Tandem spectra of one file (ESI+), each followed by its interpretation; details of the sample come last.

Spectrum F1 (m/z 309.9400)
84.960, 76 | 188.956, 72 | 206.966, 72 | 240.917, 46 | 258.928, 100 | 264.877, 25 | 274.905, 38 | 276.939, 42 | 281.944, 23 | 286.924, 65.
Reads as inorganic or metal-containing ion. RT 0.3 min.

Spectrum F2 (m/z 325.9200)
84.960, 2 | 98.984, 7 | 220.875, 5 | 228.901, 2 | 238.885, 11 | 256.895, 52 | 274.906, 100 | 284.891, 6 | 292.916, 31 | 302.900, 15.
Reads as inorganic or metal-containing ion. RT 0.3 min.

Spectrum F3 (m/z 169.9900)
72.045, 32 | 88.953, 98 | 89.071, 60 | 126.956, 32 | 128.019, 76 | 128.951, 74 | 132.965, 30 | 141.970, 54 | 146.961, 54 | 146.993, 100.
No confident match or formula. RT 0.3 min.

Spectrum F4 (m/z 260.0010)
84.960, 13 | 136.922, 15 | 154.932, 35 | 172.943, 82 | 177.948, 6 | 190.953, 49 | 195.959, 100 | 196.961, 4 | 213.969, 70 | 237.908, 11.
Reads as inorganic or metal-containing ion. RT 0.3 min.

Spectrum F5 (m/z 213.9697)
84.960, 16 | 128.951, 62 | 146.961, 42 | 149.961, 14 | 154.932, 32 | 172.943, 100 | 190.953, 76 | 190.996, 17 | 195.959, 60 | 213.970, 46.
Reads as inorganic or metal-containing ion. RT 0.4 min.

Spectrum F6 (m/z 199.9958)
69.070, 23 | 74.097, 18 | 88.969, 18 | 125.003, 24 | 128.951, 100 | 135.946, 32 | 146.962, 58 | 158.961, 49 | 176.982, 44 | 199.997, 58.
Reads as inorganic or metal-containing ion. RT 1.6 min.

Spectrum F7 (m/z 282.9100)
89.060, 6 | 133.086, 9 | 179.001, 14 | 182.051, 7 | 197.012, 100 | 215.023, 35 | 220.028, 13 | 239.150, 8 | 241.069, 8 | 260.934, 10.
Not annotated. RT 2.6 min.

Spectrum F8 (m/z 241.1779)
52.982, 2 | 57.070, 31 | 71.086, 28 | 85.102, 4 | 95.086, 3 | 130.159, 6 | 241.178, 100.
Fragments with one fitting formula: 130.159 C8H20N+, 85.102 C6H13+, 71.086 C5H11+, 57.070 C4H9+. RT 4.6 min.

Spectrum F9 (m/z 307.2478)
57.070, 16 "C4H9+ (piece *CCCC)" | 71.086, 21 "C5H11+ (piece *CCCCC)" | 89.060, 100 "C4H9O2+ (piece *CCOCCO)" | 90.063, 4 | 90.977, 9 | 107.071, 5 "C4H11O3+ (piece *OCCOCCO)" | 133.086, 45 "C6H13O3+ (piece *CCOCCOCCO)" | 151.097, 10 "C6H15O4+ (piece *OCCOCCOCCO)" | 177.112, 8 "C8H17O4+ (piece *CCOCCOCCOCCO)" | 195.123, 42 "C8H19O5+ (piece *OCCOCCOCCOCCO)".
[M+H]+ of C16H34O5, probably CCCCCCCCOCCOCCOCCOCCO. Likely class: Organooxygen compounds. RT 4.7 min.
Ranked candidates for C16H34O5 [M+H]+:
  82% CCCCCCCCOCCOCCOCCOCCO
  18% none of these

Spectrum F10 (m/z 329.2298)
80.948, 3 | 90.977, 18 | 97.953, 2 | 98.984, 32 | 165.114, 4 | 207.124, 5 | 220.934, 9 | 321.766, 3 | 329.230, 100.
Ion formula C16H34NaO5+; adduct and structure open. This ion alone may not settle the call. RT 4.8 min.

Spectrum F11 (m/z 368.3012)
57.070, 13 "C4H9+ (piece *CCCC)" | 71.086, 26 "C5H11+ (piece *CCCCC)" | 89.060, 100 "C4H9O2+ (piece *CCOCCO)" | 90.063, 4 | 90.977, 8 | 133.086, 63 "C6H13O3+ (piece *CCOCCOCCO)" | 177.112, 11 "C8H17O4+ (piece *CCOCCOCCOCCO)" | 239.149, 60 "C10H23O6+ (piece *OCCOCCOCCOCCOCCO)" | 240.153, 4 | 351.276, 19 "C18H39O6+".
[M+NH4]+ of C18H38O6, probably 3,6,9,12,15-Pentaoxatricosan-1-ol, CCCCCCCCOCCOCCOCCOCCOCCO. Likely class: Organooxygen compounds. RT 4.8 min.
Ranked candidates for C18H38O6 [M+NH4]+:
  71% 3,6,9,12,15-Pentaoxatricosan-1-ol, CCCCCCCCOCCOCCOCCOCCOCCO
  29% none of these

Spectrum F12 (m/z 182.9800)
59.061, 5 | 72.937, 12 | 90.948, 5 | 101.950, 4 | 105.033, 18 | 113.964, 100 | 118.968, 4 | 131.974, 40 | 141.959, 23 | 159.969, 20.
Reads as inorganic or metal-containing ion. RT 4.9 min.

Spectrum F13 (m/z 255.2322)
57.070, 50 "C4H9+" | 69.070, 24 "C5H9+" | 71.086, 21 "C5H11+" | 81.070, 24 "C6H9+" | 83.086, 42 "C6H11+" | 95.085, 54 "C7H11+" | 109.101, 40 "C8H13+" | 135.118, 20 "C10H15+" | 149.133, 19 | 195.138, 100.
Ion formula C16H31O2+; adduct and structure open. This scan alone may not settle the call. RT 5.3 min.

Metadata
Instrument: Q Exactive
Preparation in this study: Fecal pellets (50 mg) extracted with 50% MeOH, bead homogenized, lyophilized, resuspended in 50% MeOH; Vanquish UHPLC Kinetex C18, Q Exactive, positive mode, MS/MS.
Sample metadata: material: water; run type: medium control
Project: ONR RatStudy
